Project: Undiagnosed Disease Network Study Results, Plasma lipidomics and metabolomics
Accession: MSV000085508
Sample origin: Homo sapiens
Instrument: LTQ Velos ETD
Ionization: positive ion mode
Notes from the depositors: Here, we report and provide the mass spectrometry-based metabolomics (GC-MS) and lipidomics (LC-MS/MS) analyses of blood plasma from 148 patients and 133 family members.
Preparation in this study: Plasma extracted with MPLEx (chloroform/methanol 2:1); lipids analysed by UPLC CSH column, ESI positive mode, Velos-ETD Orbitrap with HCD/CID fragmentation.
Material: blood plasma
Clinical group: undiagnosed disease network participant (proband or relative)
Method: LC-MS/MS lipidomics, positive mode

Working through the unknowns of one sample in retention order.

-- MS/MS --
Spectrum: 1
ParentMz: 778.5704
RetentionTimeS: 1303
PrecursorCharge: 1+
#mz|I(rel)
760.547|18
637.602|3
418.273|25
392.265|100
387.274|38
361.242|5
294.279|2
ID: Best ion formula, uncertain: C45H81NO7P+.

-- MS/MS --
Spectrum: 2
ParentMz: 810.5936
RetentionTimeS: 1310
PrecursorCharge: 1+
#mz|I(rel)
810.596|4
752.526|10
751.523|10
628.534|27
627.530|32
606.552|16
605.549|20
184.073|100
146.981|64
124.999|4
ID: Composition C44H86NNaO8P+; not identified further. A better scan would help confirm this. Estimated probability 0.92.

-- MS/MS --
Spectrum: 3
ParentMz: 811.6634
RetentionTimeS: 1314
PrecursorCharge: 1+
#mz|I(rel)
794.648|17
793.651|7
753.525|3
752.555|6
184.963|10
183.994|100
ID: Probably SM 42:3;O2, C47H91N2O6P, as [M+H]+. A better scan would help confirm this. Estimated probability 0.88.

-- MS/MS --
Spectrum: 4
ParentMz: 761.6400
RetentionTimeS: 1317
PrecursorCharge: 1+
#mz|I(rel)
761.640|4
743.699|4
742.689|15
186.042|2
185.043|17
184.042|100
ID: Best ion formula, uncertain: C43H88N2O6P+. What was isolated is the M+2 isotope of that ion.

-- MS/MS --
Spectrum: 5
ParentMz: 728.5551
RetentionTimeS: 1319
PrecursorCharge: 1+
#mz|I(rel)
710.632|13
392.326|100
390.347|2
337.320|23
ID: Best ion formula, uncertain: C41H79NO7P+. Estimated probability 0.82.

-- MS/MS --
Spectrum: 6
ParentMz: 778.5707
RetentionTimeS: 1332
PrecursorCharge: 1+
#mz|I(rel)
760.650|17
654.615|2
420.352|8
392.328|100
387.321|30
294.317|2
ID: Composition C45H81NO7P+; not identified further. A better scan would help confirm this. Estimated probability 0.98.

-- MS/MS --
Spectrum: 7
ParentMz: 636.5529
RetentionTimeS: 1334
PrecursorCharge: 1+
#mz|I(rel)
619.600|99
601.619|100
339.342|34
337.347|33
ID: Composition C39H74NO5+; not identified further. A better scan would help confirm this. Some main peaks are unassigned, so the spectrum may be mixed.

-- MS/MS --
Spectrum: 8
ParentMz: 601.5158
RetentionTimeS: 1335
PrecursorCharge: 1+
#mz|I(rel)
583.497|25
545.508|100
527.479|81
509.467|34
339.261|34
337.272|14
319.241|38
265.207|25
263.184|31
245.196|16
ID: Best ion formula, uncertain: C39H69O4+. A better scan would help confirm this.

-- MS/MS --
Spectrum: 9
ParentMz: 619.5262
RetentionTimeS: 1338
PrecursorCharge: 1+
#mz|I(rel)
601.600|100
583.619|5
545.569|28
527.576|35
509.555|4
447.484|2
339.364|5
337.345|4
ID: Best ion formula, uncertain: C39H71O5+. A better scan would help confirm this. Some main peaks are unassigned, so the spectrum may be mixed.

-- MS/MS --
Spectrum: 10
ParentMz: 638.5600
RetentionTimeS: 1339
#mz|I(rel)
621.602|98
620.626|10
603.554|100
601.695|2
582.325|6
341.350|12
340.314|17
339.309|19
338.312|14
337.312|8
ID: Best ion formula, uncertain: C39H74NO5+. What was isolated is the M+2 isotope of that ion.

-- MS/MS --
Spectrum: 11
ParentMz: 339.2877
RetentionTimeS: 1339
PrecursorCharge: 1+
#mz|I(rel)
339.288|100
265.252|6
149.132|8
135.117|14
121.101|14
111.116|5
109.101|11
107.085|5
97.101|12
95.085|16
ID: Ion C21H39O3+, likely [M+H-H2O]+ of C21H40O4; structure open. Estimated probability 0.84.

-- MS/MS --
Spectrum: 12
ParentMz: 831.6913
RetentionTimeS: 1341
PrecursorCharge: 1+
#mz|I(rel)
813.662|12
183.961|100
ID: Best ion formula, uncertain: C47H96N2O7P+. A better scan would help confirm this. Some main peaks are unassigned, so the spectrum may be mixed.

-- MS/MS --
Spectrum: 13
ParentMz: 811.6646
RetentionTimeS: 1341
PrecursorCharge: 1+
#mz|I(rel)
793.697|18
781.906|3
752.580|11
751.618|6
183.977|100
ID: Best ion formula, uncertain: C47H92N2O6P+. A better scan would help confirm this.

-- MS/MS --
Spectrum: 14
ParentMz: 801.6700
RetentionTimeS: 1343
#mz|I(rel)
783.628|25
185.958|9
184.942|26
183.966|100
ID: Best ion formula, uncertain: C46H92N2O6P+. What was isolated is the M+2 isotope of that ion.

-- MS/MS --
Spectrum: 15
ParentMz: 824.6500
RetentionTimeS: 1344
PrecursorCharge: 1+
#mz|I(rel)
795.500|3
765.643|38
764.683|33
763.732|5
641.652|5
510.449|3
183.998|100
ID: Best ion formula, uncertain: C48H91NO7P+. A better scan would help confirm this. Some main peaks are unassigned, so the spectrum may be mixed.

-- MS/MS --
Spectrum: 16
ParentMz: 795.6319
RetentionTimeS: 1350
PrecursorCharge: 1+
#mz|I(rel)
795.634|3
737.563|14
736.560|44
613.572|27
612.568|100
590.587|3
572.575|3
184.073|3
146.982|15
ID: Ion C44H89N2NaO6P+, likely [M+Na]+ of C44H89N2O6P; structure open. Estimated probability 0.78.

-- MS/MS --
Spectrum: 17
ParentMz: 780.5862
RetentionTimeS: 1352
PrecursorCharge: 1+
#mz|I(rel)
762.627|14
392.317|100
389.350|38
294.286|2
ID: Best ion formula, uncertain: C45H83NO7P+.

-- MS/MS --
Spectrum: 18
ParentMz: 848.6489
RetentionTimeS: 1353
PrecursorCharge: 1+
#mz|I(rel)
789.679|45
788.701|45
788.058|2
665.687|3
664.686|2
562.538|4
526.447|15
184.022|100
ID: Best ion formula, uncertain: C50H91NO7P+. A better scan would help confirm this. Some main peaks are unassigned, so the spectrum may be mixed.

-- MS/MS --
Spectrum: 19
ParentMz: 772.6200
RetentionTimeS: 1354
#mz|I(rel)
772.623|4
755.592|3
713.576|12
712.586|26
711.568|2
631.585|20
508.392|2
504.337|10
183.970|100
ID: Best ion formula, uncertain: C44H87NO7P+. A better scan would help confirm this. Some main peaks are unassigned, so the spectrum may be mixed.

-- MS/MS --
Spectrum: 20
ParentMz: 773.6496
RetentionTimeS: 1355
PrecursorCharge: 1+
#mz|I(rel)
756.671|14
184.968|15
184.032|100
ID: Best ion formula, uncertain: C44H90N2O6P+.

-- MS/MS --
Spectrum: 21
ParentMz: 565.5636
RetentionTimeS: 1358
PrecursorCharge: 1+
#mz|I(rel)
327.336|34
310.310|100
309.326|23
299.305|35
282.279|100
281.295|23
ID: [M+H]+ of C36H72N2O2; probably N-[2-(hexadecanoylamino)ethyl]octadecanamide, CCCCCCCCCCCCCCCCCC(=O)NCCNC(=O)CCCCCCCCCCCCCCC or a near isomer. Estimated probability 0.73.
Candidates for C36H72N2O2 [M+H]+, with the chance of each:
- 0.73 N-[2-(hexadecanoylamino)ethyl]octadecanamide, CCCCCCCCCCCCCCCCCC(=O)NCCNC(=O)CCCCCCCCCCCCCCC
- 0.27 something else

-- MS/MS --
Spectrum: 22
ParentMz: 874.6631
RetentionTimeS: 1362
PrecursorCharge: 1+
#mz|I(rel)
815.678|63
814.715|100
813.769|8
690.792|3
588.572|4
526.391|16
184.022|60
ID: Composition C52H93NO7P+; not identified further. A better scan would help confirm this.

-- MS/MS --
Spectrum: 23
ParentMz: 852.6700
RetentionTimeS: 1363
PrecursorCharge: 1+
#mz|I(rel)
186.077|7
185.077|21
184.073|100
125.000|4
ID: A weak lead: PC O-42:5, C50H92NO7P, [M+H]+. What was isolated is the M+2 isotope of that ion. Estimated probability 0.57.

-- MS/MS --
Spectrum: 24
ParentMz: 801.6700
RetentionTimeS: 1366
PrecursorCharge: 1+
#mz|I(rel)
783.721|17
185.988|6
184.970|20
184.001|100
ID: A weak lead: SM 41:2;O2, C46H91N2O6P, [M+H]+. What was isolated is the M+2 isotope of that ion. Estimated probability 0.64.

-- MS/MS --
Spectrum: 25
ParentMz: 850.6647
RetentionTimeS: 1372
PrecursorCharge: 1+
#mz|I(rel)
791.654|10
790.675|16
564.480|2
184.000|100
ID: A weak lead: PC O-42:5, C50H92NO7P, [M+H]+. A better scan would help confirm this. Estimated probability 0.62.

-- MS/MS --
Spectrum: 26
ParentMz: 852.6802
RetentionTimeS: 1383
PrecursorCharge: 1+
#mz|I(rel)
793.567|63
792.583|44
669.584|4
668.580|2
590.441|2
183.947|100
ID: Composition C50H95NO7P+; not identified further. A better scan would help confirm this. Some main peaks are unassigned, so the spectrum may be mixed.

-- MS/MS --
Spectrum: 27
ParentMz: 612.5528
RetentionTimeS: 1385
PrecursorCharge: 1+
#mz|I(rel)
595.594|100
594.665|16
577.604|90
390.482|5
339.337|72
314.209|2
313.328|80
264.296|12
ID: Best ion formula, uncertain: C37H74NO5+. A better scan would help confirm this.

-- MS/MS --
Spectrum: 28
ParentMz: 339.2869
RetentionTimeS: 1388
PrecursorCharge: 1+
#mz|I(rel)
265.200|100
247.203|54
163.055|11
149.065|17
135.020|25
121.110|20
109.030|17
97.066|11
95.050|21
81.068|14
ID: Composition C21H39O3+; not identified further. A better scan would help confirm this. Some main peaks are unassigned, so the spectrum may be mixed.

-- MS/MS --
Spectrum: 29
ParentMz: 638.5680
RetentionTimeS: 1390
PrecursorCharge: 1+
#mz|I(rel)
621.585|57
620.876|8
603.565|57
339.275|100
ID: Composition C39H76NO5+; not identified further. A better scan would help confirm this. Some main peaks are unassigned, so the spectrum may be mixed.

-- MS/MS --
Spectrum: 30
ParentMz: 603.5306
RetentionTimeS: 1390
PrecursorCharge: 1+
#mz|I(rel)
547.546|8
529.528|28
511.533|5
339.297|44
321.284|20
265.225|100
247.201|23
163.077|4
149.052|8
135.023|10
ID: Composition C39H71O4+; not identified further. A better scan would help confirm this. Some main peaks are unassigned, so the spectrum may be mixed.

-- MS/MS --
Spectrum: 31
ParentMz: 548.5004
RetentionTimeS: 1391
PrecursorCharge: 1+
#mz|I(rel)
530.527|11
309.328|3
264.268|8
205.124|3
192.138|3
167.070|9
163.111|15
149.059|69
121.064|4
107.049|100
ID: [M+NH4]+ of C35H62O3; probably Irganox 1076, CCCCCCCCCCCCCCCCCCOC(=O)CCc1cc(C(C)(C)C)c(O)c(C(C)(C)C)c1 or a near isomer. Estimated probability 0.80.
Candidates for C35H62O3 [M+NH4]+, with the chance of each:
- 0.80 Irganox 1076, CCCCCCCCCCCCCCCCCCOC(=O)CCc1cc(C(C)(C)C)c(O)c(C(C)(C)C)c1
- 0.20 something else

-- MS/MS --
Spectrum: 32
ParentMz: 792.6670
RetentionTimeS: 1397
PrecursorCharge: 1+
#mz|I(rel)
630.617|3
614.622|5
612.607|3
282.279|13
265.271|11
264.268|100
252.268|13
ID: Probably HexCer 42:2;O2, C48H91NO8, as [M+H-H2O]+. Estimated probability 0.82.

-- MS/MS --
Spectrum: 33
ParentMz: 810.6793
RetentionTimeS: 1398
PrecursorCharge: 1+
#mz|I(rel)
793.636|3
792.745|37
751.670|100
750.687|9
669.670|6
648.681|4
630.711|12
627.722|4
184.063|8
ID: Best ion formula, uncertain: C48H92NO8+. A better scan would help confirm this.

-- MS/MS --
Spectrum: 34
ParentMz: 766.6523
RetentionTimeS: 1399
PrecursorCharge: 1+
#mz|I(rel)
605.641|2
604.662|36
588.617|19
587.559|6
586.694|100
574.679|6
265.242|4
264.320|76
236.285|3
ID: Composition C46H88NO7+; not identified further. A better scan would help confirm this. Some main peaks are unassigned, so the spectrum may be mixed.
